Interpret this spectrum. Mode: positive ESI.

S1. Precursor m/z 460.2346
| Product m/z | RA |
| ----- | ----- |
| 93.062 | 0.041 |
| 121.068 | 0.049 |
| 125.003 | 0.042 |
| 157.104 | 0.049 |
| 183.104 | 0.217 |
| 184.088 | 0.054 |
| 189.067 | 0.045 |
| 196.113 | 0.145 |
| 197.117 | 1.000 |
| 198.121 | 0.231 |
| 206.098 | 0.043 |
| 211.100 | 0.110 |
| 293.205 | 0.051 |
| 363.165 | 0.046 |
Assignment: Ion formula probably C26H30N5O3+. Confidence 0.61. Retention 263 s.
Annotated peaks: m/z 183.104 C13H13N+•; m/z 197.117 C11H17O3+
Structure candidates for C26H29N5O3 [M+H]+, most likely first: COC(=O)N1CCN(c2ccc(NC(=O)Cc3ccc(-c4ccnc(C)c4)c(C)c3)nc2)CC1: 0.23; COCc1cc(C)nc(OCC(=O)NN=Cc2cc(C)n(-c3c(C)cccc3C)c2C)c1C#N: 0.04; not listed: 0.73

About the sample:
Species: Mus musculus
Acquired on: impact
This injection: material: caecum tissue; health: healthy; method: C18 RP-UHPLC, Bruker Maxis Impact, positive ESI; extract: methanol-water (1:1)
Project: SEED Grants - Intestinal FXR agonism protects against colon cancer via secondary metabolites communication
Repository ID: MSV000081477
